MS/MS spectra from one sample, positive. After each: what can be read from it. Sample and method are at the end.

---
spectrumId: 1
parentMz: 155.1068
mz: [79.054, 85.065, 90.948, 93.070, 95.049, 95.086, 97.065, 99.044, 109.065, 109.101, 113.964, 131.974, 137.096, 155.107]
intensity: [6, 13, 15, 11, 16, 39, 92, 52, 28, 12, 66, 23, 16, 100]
ann: ["C6H7+", "C5H9O+", null, "C7H9+", "C6H7O+", "C7H11+", "C6H9O+", "C5H7O2+", "C7H9O+", "C8H13+", null, null, "C9H13O+", "C9H15O2+ precursor"]
Assignment: C9H15O2+; most likely C9H14O2 as [M+H]+. No structure assigned. tR 2.0 min.
Possible structures for C9H14O2 [M+H]+ (probability): 4-Oxo-2-nonenal, CCCCCC(=O)C=CC=O: 0.06 | 5-pentyl-3H-furan-2-one, CCCCCC1=CCC(=O)O1: 0.06 | 2-propan-2-ylcyclohexane-1,4-dione, CC(C)C1CC(=O)CCC1=O: 0.03 | not listed: 0.85

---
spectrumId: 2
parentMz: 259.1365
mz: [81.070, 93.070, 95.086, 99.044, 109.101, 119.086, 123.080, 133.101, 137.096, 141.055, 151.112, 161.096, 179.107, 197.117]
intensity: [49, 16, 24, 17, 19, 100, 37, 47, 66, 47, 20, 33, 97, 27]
ann: ["C6H9+", "C7H9+", "C7H11+", "C5H7O2+", "C8H13+", "C9H11+", null, null, "C9H13O+", "C7H9O3+", "C10H15O+", "C11H13O+", "C11H15O2+", "C11H17O3+"]
Assignment: Ion formula probably C13H23O3S+. tR 2.0 min.

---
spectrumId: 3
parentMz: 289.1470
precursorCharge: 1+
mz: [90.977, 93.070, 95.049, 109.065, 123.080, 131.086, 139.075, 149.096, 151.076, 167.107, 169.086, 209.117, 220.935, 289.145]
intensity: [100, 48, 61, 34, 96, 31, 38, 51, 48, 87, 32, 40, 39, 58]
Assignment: Low-mass fragments fit 169.086 C9H13O3+, 167.107 C10H15O2+, 131.086 C10H11+, 109.065 C7H9O+, 95.049 C6H7O+, 93.070 C7H9+. tR 2.1 min.

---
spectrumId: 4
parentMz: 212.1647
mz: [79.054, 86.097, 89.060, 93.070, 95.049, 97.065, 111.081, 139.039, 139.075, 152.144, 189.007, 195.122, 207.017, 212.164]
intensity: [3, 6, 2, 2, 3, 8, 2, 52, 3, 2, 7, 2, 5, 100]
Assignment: Composition C12H22NO2+; not identified further. This ion alone may not settle the call. tR 2.1 min.

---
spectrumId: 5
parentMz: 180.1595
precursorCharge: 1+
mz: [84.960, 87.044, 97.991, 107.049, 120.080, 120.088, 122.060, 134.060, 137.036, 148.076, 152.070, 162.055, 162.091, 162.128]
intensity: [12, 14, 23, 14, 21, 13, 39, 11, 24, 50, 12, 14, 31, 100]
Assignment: Unknown. tR 2.1 min.

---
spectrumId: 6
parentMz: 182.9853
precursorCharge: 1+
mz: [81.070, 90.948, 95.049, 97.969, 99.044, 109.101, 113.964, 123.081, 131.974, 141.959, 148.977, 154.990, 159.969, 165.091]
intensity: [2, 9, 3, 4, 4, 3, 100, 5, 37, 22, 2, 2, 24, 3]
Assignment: Reads as inorganic or metal-containing ion. A better scan would help confirm this. tR 2.1 min.

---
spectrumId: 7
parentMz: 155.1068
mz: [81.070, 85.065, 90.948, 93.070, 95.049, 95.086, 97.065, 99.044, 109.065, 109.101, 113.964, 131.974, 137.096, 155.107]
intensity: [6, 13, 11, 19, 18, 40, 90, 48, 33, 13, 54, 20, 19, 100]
ann: ["C6H9+", "C5H9O+", null, "C7H9+", "C6H7O+", "C7H11+", "C6H9O+", "C5H7O2+", "C7H9O+", "C8H13+", null, null, "C9H13O+", "C9H15O2+ precursor"]
Assignment: C9H15O2+; most likely C9H14O2 as [M+H]+. No structure assigned. tR 2.1 min.

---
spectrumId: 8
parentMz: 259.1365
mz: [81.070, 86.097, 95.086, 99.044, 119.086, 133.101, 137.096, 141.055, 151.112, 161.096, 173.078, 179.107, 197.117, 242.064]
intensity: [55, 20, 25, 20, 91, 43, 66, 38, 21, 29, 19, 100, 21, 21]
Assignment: Low-mass fragments fit 151.112 C10H15O+, 141.055 C7H9O3+, 137.096 C9H13O+, 99.044 C5H7O2+, 95.086 C7H11+, 81.070 C6H9+. tR 2.1 min.

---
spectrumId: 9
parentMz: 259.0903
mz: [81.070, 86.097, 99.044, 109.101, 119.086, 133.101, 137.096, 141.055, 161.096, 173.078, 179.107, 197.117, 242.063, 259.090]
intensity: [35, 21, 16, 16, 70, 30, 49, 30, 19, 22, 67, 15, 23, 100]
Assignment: Neutral losses: NH3 to 242.063. Low-mass fragments fit 119.086 C9H11+, 99.044 C5H7O2+, 81.070 C6H9+. tR 2.2 min.

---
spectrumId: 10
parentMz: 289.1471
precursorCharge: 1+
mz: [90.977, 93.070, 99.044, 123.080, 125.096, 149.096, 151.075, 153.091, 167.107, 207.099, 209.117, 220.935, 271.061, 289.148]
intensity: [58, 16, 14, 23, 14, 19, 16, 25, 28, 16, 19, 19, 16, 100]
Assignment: Low-mass fragments fit 167.107 C10H15O2+, 153.091 C9H13O2+, 99.044 C5H7O2+, 93.070 C7H9+. tR 2.2 min.

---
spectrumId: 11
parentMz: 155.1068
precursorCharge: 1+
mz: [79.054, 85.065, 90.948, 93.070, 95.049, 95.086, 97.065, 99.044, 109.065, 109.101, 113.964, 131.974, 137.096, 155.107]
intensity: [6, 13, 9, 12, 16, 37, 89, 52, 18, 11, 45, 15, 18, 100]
ann: ["C6H7+", "C5H9O+", null, "C7H9+", "C6H7O+", "C7H11+", "C6H9O+", "C5H7O2+", "C7H9O+", "C8H13+", null, null, "C9H13O+", "C9H15O2+ precursor"]
Assignment: C9H15O2+; most likely C9H14O2 as [M+H]+. No structure assigned. tR 2.2 min.

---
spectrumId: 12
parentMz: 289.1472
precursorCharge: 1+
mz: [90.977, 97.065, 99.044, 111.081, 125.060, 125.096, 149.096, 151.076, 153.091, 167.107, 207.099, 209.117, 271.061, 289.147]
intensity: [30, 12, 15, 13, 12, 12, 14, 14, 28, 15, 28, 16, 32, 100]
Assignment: Low-mass fragments fit 167.107 C10H15O2+, 153.091 C9H13O2+, 125.060 C7H9O2+, 111.081 C7H11O+, 99.044 C5H7O2+, 97.065 C6H9O+. tR 2.3 min.

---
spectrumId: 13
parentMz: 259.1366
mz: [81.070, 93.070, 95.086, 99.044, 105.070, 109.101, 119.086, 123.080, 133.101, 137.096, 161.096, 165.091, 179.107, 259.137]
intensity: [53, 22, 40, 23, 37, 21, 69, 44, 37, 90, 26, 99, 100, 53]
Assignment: Low-mass fragments fit 137.096 C9H13O+, 109.101 C8H13+, 99.044 C5H7O2+, 95.086 C7H11+, 93.070 C7H9+, 81.070 C6H9+. tR 2.3 min.

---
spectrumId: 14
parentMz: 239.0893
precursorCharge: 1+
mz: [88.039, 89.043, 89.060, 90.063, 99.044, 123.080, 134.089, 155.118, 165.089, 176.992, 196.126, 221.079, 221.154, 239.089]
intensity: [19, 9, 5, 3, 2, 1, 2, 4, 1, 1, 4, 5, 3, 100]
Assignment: Composition C10H16NaO5+; not identified further. A better scan would help confirm this. tR 2.3 min.

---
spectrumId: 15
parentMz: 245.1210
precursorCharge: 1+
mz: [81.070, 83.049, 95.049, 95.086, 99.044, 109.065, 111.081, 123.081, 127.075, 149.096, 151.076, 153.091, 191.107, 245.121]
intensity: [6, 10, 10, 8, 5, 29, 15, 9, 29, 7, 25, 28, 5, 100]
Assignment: Candidate ion formulas, none certain: C12H21O3S+ (100% of fragment height). If C12H21O3S+: peaks explained: 191.107 C12H15O2+, 153.091 C9H13O2+, 151.076 C9H11O2+, 111.081 C7H11O+, 109.065 C7H9O+, 99.044 C5H7O2+, 95.086 C7H11+, 95.049 C6H7O+, 83.049 C5H7O+, 81.070 C6H9+. tR 2.3 min.

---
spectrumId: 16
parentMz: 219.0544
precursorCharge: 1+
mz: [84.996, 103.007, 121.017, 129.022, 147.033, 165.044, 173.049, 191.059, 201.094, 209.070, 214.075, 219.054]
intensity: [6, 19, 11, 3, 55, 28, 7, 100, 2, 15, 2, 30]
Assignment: Probably not a sample metabolite as such: calcium adduct ion, CaC7H15O5+. tR 2.4 min.

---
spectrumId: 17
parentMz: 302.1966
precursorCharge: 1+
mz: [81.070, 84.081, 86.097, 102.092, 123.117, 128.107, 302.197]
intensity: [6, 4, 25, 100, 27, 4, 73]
ann: ["C6H9+", null, "C5H12N+", "C5H12NO+", "C9H15+", null, "C15H28NO5+ precursor"]
Assignment: Tentatively CC1(C)CC(OC(=O)CCC(=O)O)CC(C)(C)N1CCO (C15H27NO5, [M+H]+). tR 2.4 min.
Possible structures for C15H27NO5 [M+H]+ (probability): CC1(C)CC(OC(=O)CCC(=O)O)CC(C)(C)N1CCO: 0.55 | CC1(C)CC(O)CC(C)(C)N1CCOC(=O)CCC(=O)O: 0.07 | CCON1C(C)(C)CC(OC(=O)CCC(=O)O)CC1(C)C: 0.03 | not listed: 0.35

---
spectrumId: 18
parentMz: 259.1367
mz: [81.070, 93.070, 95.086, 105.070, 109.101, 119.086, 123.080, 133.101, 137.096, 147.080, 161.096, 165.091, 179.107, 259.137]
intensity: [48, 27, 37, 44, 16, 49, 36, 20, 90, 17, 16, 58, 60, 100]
ann: ["C6H9+", "C7H9+", "C7H11+", "C8H9+", "C8H13+", "C9H11+", null, null, "C9H13O+", "C10H11O+", "C11H13O+", null, "C11H15O2+", "C13H23O3S+ precursor"]
Assignment: Ion formula probably C13H23O3S+. tR 2.4 min.

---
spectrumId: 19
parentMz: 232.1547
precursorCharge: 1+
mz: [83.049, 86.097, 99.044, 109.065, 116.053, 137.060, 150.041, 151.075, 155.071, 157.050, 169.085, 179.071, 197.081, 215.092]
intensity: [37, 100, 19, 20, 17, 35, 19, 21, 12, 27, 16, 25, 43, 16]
ann: ["C5H7O+", "C5H12N+", "C5H7O2+", "C7H9O+", null, "C8H9O2+", null, "C9H11O2+", "C8H11O3+", null, "C9H13O3+", null, null, null]
Assignment: Ion formula probably C11H22NO4+. tR 2.4 min.

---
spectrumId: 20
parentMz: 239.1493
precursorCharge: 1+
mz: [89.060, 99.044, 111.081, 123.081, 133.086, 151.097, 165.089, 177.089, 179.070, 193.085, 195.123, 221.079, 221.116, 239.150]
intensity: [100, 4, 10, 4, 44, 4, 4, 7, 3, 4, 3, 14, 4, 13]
ann: ["C4H9O2+", null, "C7H11O+", null, null, null, null, null, null, null, null, null, null, "C10H23O6+ precursor"]
Assignment: Likely pentaethylene glycol, OCCOCCOCCOCCOCCO (C10H22O6, [M+H]+). Class: Organooxygen compounds. tR 2.6 min.
Possible structures for C10H22O6 [M+H]+ (probability): pentaethylene glycol, OCCOCCOCCOCCOCCO: 0.85 | not listed: 0.15

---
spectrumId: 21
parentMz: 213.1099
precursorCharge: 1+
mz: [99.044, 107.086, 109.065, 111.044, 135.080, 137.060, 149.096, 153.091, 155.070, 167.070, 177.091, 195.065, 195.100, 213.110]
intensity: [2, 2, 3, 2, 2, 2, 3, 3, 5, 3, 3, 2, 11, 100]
ann: ["C5H7O2+", "C8H11+", "C7H9O+", "C6H7O2+", null, null, null, "C9H13O2+", null, null, null, null, "C9H16NaO3+", "C9H18NaO4+ precursor"]
Assignment: Ion formula probably C9H18NaO4+. The call may need more than this one scan. tR 2.6 min.

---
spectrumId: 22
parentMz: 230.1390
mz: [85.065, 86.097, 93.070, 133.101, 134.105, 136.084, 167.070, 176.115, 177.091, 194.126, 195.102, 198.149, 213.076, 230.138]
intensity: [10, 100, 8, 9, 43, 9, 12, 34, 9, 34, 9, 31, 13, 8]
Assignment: Composition C11H20NO4+; not identified further. tR 2.7 min.

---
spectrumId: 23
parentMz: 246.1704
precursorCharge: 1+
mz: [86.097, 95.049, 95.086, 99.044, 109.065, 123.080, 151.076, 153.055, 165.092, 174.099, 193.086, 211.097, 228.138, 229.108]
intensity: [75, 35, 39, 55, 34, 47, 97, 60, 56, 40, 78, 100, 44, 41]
ann: [null, "C6H7O+", "C7H11+", "C5H7O2+", "C7H9O+", null, "C9H11O2+", null, null, null, null, null, null, null]
Assignment: Composition C12H24NO4+; not identified further. tR 2.7 min.

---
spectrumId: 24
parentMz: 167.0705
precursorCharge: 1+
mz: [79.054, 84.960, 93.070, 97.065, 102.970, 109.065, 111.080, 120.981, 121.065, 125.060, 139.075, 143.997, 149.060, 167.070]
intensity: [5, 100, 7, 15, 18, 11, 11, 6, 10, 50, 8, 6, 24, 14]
ann: ["C6H7+", null, "C7H9+", "C6H9O+", null, "C7H9O+", "C7H11O+", null, "C8H9O+", "C7H9O2+", "C8H11O2+", null, "C9H9O2+", "C9H11O3+ precursor"]
Assignment: C9H11O3+; most likely C9H10O3 as [M+H]+. No structure assigned. tR 2.7 min.
Possible structures for C9H10O3 [M+H]+ (probability): 3-phenyllactic acid, O=C(O)C(O)Cc1ccccc1: 0.06 | 3-[5-(hydroxymethyl)furan-2-yl]-2-methylprop-2-enal, CC(C=O)=Cc1ccc(CO)o1: 0.04 | not listed: 0.90

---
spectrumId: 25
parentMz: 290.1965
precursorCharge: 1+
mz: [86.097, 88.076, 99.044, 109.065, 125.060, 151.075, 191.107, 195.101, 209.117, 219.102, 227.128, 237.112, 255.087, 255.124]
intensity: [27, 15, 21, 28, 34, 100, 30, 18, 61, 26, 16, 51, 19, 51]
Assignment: Low-mass fragments fit 99.044 C5H7O2+, 88.076 C4H10NO+, 86.097 C5H12N+. Possible markers: 86.097 (leucine or isoleucine immonium). tR 2.8 min.

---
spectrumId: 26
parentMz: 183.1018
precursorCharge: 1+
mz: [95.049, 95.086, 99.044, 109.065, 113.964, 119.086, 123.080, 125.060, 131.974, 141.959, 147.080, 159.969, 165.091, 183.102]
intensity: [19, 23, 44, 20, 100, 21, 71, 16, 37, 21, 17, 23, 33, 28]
ann: ["C6H7O+", "C7H11+", "C5H7O2+", "C7H9O+", null, "C9H11+", null, "C7H9O2+", null, null, "C10H11O+", null, null, "C10H15O3+ precursor"]
Assignment: Composition C10H15O3+; not identified further. A better scan would help confirm this. tR 2.9 min.

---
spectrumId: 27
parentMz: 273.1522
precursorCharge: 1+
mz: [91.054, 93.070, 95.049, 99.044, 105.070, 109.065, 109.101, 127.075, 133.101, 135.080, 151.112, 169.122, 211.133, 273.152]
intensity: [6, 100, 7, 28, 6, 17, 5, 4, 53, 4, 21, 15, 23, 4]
ann: ["C7H7+", "C7H9+", "C6H7O+", "C5H7O2+", "C8H9+", "C7H9O+", "C8H13+", null, null, null, "C10H15O+", "C10H17O2+", "C12H19O3+", "C14H25O3S+ precursor"]
Assignment: Ion formula probably C14H25O3S+. tR 2.9 min.

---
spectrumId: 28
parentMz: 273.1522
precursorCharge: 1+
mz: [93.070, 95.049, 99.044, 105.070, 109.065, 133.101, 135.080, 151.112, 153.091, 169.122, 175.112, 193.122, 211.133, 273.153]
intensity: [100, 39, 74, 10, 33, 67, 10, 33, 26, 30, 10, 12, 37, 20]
ann: ["C7H9+", "C6H7O+", "C5H7O2+", "C8H9+", "C7H9O+", null, null, "C10H15O+", "C9H13O2+", "C10H17O2+", "C12H15O+", "C12H17O2+", "C12H19O3+", "C14H25O3S+ precursor"]
Assignment: Ion formula probably C14H25O3S+. tR 3.1 min.

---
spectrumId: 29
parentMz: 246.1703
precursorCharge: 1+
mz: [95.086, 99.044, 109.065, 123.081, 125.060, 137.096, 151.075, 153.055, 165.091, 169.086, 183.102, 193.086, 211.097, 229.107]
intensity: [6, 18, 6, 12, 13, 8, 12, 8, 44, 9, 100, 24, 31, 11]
ann: ["C7H11+", "C5H7O2+", "C7H9O+", null, "C7H9O2+", "C9H13O+", "C9H11O2+", null, null, "C9H13O3+", "C10H15O3+", null, null, null]
Assignment: C12H24NO4+; most likely C12H20O4 as [M+NH4]+. No structure assigned. tR 3.2 min.

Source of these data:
Mass spectrometer: Q Exactive
Study design: Non-targeted metabolomics of dissolved organic matter extracted from seawater of a Patagonian fjord. Samples were taken at several stations and depths.
Run type: blank
Title: DOM - Patagonia Fjord
MassIVE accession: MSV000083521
